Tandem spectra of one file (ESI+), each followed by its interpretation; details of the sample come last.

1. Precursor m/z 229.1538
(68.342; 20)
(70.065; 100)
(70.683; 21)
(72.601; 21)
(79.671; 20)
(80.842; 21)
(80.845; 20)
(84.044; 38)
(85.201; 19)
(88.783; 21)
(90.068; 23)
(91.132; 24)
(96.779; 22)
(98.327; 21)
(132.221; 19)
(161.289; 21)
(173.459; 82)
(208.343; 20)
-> Ion formula probably C11H21N2O3+. Some main peaks are unassigned, so the spectrum may be mixed. The spectrum may be mixed. RT = 3.4 min Collision energy 35.

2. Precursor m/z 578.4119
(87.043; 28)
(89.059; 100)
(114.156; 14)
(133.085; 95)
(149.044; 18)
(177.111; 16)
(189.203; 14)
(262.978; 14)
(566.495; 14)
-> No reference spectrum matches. No formula scored well. The spectrum may be mixed. RT = 3.4 min Collision energy 35.

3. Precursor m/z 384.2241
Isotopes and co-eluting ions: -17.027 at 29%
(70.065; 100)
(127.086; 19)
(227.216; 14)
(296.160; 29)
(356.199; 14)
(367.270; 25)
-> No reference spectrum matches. No formula scored well. RT = 3.4 min Collision energy 35.

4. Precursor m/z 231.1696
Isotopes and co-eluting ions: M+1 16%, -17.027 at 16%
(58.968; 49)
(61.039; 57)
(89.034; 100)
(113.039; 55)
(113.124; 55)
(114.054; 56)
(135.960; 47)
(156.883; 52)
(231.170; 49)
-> Composition C11H23N2O3+; not identified further. A better scan would help confirm this. Estimated probability 0.95. RT = 3.4 min Collision energy 35.
Fragment ions: 231.170 precursor; 114.054 C5H8NO2+; 113.039 C9H5+; 89.034 C2H5N2O2+

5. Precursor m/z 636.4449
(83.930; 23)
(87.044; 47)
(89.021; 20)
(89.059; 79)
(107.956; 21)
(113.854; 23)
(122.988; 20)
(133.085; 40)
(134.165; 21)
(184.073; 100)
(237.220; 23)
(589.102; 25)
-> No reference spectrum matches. No formula scored well. The spectrum may be mixed. RT = 3.5 min Collision energy 35.

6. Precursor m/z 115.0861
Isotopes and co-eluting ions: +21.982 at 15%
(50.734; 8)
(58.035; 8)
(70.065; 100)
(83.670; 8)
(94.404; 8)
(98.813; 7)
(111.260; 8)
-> Composition C5H11N2O+; not identified further. Possibly formed in the source. Estimated probability 1.00. RT = 3.5 min Collision energy 35.
Fragment ions: 70.065 C4H8N+ loss of CH3NO

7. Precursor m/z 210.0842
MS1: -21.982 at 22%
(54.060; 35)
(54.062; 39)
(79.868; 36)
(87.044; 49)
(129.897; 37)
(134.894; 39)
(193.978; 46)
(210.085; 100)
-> Ion formula probably C7H13N3NaO3+. This ion alone may not settle the call. Some main peaks are unassigned, so the spectrum may be mixed. RT = 3.5 min Collision energy 35.

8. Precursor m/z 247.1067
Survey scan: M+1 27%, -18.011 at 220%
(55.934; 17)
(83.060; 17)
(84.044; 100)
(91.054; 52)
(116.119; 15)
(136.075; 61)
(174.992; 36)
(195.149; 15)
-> [M+H]+ of C13H14N2O3; best candidate, uncertain: Antineoplaston A10, O=C1CCC(NC(=O)Cc2ccccc2)C(=O)N1. Estimated probability 0.63. RT = 3.5 min Collision energy 35.
Fragment ions: 136.075 C8H10NO+; 91.054 C7H7+; 84.044 C4H6NO+; 83.060 C4H7N2+
Ranked candidates: Antineoplaston A10, O=C1CCC(NC(=O)Cc2ccccc2)C(=O)N1 as [M+H]+ (0.63); Phenylacetylglutamine, NC(=O)CCC(NC(=O)Cc1ccccc1)C(=O)O as [M+H-H2O]+ (0.26); O=C1CCC(NC(=O)C2=CCC=CC=C2)C(=O)N1 as [M+H]+ (0.04); not listed (0.07)

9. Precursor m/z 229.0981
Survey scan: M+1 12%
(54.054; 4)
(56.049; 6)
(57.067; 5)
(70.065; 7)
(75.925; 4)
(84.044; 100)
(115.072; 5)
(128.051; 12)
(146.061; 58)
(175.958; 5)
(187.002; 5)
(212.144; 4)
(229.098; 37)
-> Ion formula probably C10H15N2O4+. What was isolated is the M+2 isotope of that ion. Estimated probability 0.50. RT = 3.5 min Collision energy 35.

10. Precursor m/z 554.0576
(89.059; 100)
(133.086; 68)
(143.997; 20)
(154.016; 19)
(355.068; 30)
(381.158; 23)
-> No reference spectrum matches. No formula scored well. The spectrum may be mixed. RT = 3.5 min Collision energy 35.

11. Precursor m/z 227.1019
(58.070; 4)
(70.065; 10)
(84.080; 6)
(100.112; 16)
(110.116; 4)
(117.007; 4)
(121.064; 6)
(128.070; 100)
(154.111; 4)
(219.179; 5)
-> Ion C10H15N2O4+, likely [M+H]+ of C10H14N2O4; structure open. Estimated probability 0.74. RT = 3.5 min Collision energy 35.
Fragment ions: 128.070 C6H10NO2+ loss of C4H5NO2; 121.064 C8H9O+; 84.080 C5H10N+; 70.065 C4H8N+

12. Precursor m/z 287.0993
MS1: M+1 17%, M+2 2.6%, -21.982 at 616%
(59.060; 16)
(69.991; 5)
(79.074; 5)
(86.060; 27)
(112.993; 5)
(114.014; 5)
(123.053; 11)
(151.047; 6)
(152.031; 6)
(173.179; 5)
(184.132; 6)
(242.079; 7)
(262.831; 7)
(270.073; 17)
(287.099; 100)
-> [M+Na]+ of C13H16N2O4, probably Phenylacetylglutamine, NC(=O)CCC(NC(=O)Cc1ccccc1)C(=O)O. Estimated probability 0.84. RT = 3.5 min Collision energy 35.
Fragment ions: 287.099 precursor; 270.073 C13H13NNaO4+ loss of NH3; 152.031 C5H7NNaO3+; 151.047 C5H8N2NaO2+; 123.053 C4H8N2NaO+; 86.060 C4H8NO+; 69.991 C2NO2+; 59.060 C2H7N2+
Ranked candidates for C13H16N2O4 [M+Na]+: Phenylacetylglutamine, NC(=O)CCC(NC(=O)Cc1ccccc1)C(=O)O (0.84); not listed (0.16)

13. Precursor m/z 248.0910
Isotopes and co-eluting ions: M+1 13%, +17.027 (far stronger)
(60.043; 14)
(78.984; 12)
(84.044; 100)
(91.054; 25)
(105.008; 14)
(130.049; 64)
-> Tentatively N-Phenylacetylglutamic acid, O=C(O)CCC(NC(=O)Cc1ccccc1)C(=O)O or a related isomer (C13H15NO5, [M+H-H2O]+). Estimated probability 0.59. RT = 3.5 min Collision energy 35.
Fragment ions: 130.049 C5H8NO3+; 91.054 C7H7+; 84.044 C4H6NO+
Ranked candidates for C13H15NO5 [M+H-H2O]+: N-Phenylacetylglutamic acid, O=C(O)CCC(NC(=O)Cc1ccccc1)C(=O)O (0.42); not listed (0.58)

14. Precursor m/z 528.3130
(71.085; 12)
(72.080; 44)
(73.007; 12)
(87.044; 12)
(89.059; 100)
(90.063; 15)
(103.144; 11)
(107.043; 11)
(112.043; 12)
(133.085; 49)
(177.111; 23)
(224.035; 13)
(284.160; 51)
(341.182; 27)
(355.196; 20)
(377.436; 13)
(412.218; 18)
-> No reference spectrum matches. No formula scored well. The spectrum may be mixed. RT = 3.6 min Collision energy 35.

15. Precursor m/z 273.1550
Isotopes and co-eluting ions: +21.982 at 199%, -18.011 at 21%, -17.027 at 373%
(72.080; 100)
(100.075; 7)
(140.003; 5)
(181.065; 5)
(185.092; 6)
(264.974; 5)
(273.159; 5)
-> Ion C11H21N4O4+, likely [M+H]+ of C11H20N4O4; structure open. Estimated probability 0.79. RT = 3.6 min Collision energy 35.
Fragment ions: 185.092 C8H13N2O3+ loss of C3H8N2O; 100.075 C5H10NO+; 72.080 C4H10N+
Ranked candidates for C11H20N4O4 [M+H]+: CC(NC(=O)C(NC=O)C(C)C)C(=O)NCC(N)=O (in silico) (0.13); not listed (0.87)

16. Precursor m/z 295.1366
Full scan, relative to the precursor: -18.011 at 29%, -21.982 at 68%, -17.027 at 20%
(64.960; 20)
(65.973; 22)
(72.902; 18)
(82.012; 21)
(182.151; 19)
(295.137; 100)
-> Composition C11H20N4NaO4+; not identified further. This ion alone may not settle the call. RT = 3.6 min Collision energy 35.

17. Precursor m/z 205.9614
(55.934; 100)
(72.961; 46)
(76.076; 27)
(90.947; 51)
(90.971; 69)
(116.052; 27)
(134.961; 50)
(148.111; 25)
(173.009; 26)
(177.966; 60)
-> Likely inorganic or metal-containing ion. Estimated probability 0.80. RT = 3.6 min Collision energy 35.

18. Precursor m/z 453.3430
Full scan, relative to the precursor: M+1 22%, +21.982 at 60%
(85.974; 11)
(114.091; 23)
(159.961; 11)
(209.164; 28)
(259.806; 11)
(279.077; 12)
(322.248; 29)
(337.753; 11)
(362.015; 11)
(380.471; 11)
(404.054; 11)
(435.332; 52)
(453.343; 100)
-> Composition C24H45N4O4+; not identified further. A better scan would help confirm this. Estimated probability 0.97. RT = 3.7 min Collision energy 35.
Fragment ions: 453.343 precursor; 435.332 C24H43N4O3+ loss of H2O; 322.248 C18H32N3O2+; 209.164 C12H21N2O+; 114.091 C6H12NO+

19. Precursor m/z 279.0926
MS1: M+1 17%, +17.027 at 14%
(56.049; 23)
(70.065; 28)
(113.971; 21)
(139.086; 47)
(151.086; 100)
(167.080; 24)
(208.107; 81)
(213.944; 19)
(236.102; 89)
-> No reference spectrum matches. No formula scored well. RT = 3.7 min Collision energy 35.

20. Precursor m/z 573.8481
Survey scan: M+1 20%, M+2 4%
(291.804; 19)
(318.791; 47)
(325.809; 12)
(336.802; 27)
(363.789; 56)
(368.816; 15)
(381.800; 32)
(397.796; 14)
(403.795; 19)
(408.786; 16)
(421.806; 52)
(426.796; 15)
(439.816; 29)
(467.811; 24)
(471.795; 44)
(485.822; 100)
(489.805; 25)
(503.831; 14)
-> Likely inorganic or metal-containing ion. Estimated probability 0.80. RT = 3.7 min Collision energy 35.

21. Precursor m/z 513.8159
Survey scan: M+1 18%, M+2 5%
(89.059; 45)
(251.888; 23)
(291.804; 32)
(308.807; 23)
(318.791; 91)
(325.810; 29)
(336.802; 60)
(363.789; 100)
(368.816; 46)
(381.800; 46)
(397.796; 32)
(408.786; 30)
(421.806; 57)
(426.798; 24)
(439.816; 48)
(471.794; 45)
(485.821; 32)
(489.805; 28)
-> Likely inorganic or metal-containing ion. Estimated probability 0.80. RT = 3.7 min Collision energy 35.

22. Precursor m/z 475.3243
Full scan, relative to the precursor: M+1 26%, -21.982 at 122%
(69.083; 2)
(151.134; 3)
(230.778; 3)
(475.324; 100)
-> Composition C24H44N4NaO4+; not identified further. This ion alone may not settle the call. RT = 3.7 min Collision energy 35.

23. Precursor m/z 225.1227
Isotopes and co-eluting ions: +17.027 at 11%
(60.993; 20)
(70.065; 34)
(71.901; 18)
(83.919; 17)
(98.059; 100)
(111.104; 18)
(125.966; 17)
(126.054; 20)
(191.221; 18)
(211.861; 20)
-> Ion C11H17N2O3+, likely [M+H]+ of C11H16N2O3; structure open. A better scan would help confirm this. Estimated probability 0.77. RT = 3.7 min Collision energy 35.
Fragment ions: 126.054 C6H8NO2+ loss of C5H9NO; 98.059 C5H8NO+; 70.065 C4H8N+; 60.993 CHO3+
Ranked candidates for C11H16N2O3 [M+H]+: 1-[2-(2-oxopyrrolidin-1-yl)acetyl]piperidin-4-one, O=C1CCN(C(=O)CN2CCCC2=O)CC1 (0.12); not listed (0.88)

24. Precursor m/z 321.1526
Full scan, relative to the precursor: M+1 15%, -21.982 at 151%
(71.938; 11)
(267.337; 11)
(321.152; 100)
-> Composition C13H22N4NaO4+; not identified further. This ion alone may not settle the call. RT = 3.7 min Collision energy 35.

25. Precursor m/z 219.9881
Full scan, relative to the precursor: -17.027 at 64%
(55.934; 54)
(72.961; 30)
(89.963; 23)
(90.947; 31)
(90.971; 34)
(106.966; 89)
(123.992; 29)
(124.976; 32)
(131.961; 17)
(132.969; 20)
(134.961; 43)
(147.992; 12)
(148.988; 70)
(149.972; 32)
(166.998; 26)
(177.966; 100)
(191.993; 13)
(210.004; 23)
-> Likely inorganic or metal-containing ion. Estimated probability 0.80. RT = 3.7 min Collision energy 35.

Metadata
Species: Homo sapiens
Mass spectrometer: Obitrap ID-X Tribrid
Study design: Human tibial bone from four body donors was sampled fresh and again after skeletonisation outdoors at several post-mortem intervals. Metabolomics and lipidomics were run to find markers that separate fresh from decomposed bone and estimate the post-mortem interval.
Run details: time: 2-10 days (fresh, pre-placement); material: tibial bone; decomposition stage: Fresh; method: HILIC, positive ESI, metabolomics; clinical group: deceased body donor
Dataset: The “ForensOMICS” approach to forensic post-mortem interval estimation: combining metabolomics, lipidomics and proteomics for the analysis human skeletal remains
